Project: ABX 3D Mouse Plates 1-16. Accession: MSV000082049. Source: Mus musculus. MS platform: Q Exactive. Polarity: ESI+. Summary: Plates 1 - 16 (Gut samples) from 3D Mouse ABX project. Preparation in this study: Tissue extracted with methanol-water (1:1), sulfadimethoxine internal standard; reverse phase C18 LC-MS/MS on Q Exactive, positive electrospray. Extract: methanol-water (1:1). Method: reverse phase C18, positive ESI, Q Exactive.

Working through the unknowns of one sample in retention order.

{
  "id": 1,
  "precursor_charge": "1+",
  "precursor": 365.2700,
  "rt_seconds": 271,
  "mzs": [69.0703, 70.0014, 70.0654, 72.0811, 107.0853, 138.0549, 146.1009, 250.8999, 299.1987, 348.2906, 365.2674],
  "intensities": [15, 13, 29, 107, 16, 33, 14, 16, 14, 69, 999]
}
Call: Low-mass fragments fit 138.0549 C7H8NO2+, 107.0853 C8H11+, 72.0811 C4H10N+, 70.0654 C4H8N+, 69.0703 C5H9+. Possible markers: 70.0654 (proline immonium).

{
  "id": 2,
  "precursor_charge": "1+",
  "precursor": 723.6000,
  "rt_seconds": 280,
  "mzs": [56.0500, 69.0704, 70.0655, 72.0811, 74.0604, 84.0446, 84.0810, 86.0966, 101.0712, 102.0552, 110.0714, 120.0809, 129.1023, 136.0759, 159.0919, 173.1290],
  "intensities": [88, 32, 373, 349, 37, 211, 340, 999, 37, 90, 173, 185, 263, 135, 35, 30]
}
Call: Low-mass fragments fit 136.0759 C8H10NO+, 129.1023 C6H13N2O+, 120.0809 C8H10N+, 110.0714 C5H8N3+, 102.0552 C4H8NO2+, 86.0966 C5H12N+, 84.0810 C5H10N+, 84.0446 C4H6NO+, 72.0811 C4H10N+, 70.0655 C4H8N+, 56.0500 C3H6N+. Possible markers: 120.0809 (phenylalanine immonium), 110.0714 (histidine immonium), 86.0966 (leucine or isoleucine immonium). Tentative formulas, best first: C41H79N4O6+ 0.13.

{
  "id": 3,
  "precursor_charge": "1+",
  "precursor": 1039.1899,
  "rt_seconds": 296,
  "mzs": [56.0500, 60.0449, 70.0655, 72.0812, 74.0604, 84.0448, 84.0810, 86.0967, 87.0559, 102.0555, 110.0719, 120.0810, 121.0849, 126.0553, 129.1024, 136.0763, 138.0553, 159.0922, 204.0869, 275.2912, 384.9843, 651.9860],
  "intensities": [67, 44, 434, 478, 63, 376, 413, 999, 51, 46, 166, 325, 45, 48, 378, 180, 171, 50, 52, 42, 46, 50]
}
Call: Low-mass fragments fit 138.0553 C7H8NO2+, 136.0763 C8H10NO+, 129.1024 C6H13N2O+, 120.0810 C8H10N+, 87.0559 C3H7N2O+, 86.0967 C5H12N+, 84.0810 C5H10N+, 84.0448 C4H6NO+, 74.0604 C3H8NO+, 72.0812 C4H10N+, 70.0655 C4H8N+, 56.0500 C3H6N+. Possible markers: 136.0763 (tyrosine immonium), 120.0810 (phenylalanine immonium), 86.0967 (leucine or isoleucine immonium).

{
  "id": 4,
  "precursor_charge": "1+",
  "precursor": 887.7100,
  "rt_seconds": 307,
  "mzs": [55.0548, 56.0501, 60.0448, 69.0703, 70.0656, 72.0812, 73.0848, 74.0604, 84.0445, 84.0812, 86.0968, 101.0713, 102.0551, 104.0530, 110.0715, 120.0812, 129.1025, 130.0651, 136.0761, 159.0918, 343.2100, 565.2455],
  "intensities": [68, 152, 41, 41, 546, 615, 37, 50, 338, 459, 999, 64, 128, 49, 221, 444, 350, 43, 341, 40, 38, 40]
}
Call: Low-mass fragments fit 136.0761 C8H10NO+, 129.1025 C6H13N2O+, 120.0812 C8H10N+, 110.0715 C5H8N3+, 102.0551 C4H8NO2+, 101.0713 C4H9N2O+, 86.0968 C5H12N+, 84.0812 C5H10N+, 84.0445 C4H6NO+, 72.0812 C4H10N+, 70.0656 C4H8N+, 56.0501 C3H6N+, 55.0548 C4H7+. Possible markers: 136.0761 (tyrosine immonium), 120.0812 (phenylalanine immonium), 110.0715 (histidine immonium).

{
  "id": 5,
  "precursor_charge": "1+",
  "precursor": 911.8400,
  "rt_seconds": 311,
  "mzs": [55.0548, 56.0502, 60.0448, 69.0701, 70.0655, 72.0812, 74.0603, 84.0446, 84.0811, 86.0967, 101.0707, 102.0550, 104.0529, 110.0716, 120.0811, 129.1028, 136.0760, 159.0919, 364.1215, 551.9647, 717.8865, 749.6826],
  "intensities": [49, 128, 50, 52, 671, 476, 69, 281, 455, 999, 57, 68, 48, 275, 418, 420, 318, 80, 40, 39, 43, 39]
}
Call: Low-mass fragments fit 159.0919 C10H11N2+, 136.0760 C8H10NO+, 129.1028 C6H13N2O+, 120.0811 C8H10N+, 110.0716 C5H8N3+, 102.0550 C4H8NO2+, 101.0707 C4H9N2O+, 86.0967 C5H12N+, 84.0811 C5H10N+, 84.0446 C4H6NO+, 74.0603 C3H8NO+, 72.0812 C4H10N+, 70.0655 C4H8N+, 69.0701 C5H9+, 60.0448 C2H6NO+, 56.0502 C3H6N+. Possible markers: 136.0760 (tyrosine immonium), 120.0811 (phenylalanine immonium), 110.0716 (histidine immonium).

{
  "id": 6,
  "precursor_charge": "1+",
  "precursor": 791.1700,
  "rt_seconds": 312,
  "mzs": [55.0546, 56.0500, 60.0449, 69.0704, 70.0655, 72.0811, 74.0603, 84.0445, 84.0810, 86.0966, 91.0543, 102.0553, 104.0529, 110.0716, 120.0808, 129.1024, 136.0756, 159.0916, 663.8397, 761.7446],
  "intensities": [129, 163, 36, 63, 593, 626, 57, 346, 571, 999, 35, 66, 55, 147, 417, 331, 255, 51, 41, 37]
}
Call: Low-mass fragments fit 159.0916 C10H11N2+, 136.0756 C8H10NO+, 129.1024 C6H13N2O+, 120.0808 C8H10N+, 110.0716 C5H8N3+, 102.0553 C4H8NO2+, 86.0966 C5H12N+, 84.0810 C5H10N+, 84.0445 C4H6NO+, 74.0603 C3H8NO+, 72.0811 C4H10N+, 70.0655 C4H8N+, 69.0704 C5H9+, 56.0500 C3H6N+, 55.0546 C4H7+. Possible markers: 136.0756 (tyrosine immonium), 120.0808 (phenylalanine immonium), 86.0966 (leucine or isoleucine immonium).

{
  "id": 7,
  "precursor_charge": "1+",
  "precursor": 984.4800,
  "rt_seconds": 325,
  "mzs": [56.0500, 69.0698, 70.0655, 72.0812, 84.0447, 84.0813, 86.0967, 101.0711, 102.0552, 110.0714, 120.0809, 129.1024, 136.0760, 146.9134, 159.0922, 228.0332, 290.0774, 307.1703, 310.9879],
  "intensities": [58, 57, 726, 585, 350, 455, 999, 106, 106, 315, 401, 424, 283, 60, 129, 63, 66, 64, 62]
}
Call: Low-mass fragments fit 159.0922 C10H11N2+, 136.0760 C8H10NO+, 129.1024 C6H13N2O+, 120.0809 C8H10N+, 110.0714 C5H8N3+, 102.0552 C4H8NO2+, 101.0711 C4H9N2O+, 86.0967 C5H12N+, 84.0813 C5H10N+, 84.0447 C4H6NO+, 72.0812 C4H10N+, 70.0655 C4H8N+, 69.0698 C5H9+, 56.0500 C3H6N+. Possible markers: 136.0760 (tyrosine immonium), 120.0809 (phenylalanine immonium), 110.0714 (histidine immonium).

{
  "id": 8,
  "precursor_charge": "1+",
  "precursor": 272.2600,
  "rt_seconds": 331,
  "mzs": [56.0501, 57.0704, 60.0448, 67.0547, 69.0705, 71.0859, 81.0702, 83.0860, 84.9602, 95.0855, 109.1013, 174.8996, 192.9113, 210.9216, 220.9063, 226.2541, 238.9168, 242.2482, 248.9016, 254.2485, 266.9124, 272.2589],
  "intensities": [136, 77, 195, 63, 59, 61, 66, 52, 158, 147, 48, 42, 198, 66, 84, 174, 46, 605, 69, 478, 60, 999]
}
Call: Losses from the precursor: CH2O2 to 226.2541. Low-mass fragments fit 83.0860 C6H11+, 71.0859 C5H11+, 69.0705 C5H9+, 67.0547 C5H7+, 60.0448 C2H6NO+, 57.0704 C4H9+, 56.0501 C3H6N+.

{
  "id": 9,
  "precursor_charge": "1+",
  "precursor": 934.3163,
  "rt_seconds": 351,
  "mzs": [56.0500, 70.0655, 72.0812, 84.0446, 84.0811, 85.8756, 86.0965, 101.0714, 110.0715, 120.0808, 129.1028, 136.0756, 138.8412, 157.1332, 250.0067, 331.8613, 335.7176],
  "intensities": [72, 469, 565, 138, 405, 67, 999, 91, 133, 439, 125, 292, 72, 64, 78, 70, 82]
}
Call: Low-mass fragments fit 136.0756 C8H10NO+, 129.1028 C6H13N2O+, 120.0808 C8H10N+, 110.0715 C5H8N3+, 101.0714 C4H9N2O+, 86.0965 C5H12N+, 84.0811 C5H10N+, 84.0446 C4H6NO+, 72.0812 C4H10N+, 70.0655 C4H8N+, 56.0500 C3H6N+. Possible markers: 136.0756 (tyrosine immonium), 120.0808 (phenylalanine immonium), 86.0965 (leucine or isoleucine immonium).

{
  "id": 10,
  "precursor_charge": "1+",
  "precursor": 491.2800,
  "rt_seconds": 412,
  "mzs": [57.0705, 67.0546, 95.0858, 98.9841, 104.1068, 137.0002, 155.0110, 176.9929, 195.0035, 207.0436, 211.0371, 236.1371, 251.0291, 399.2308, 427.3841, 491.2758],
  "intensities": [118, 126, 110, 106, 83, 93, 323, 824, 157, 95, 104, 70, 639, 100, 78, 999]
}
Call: Low-mass fragments fit 104.1068 C5H14NO+, 95.0858 C7H11+, 67.0546 C5H7+, 57.0705 C4H9+.
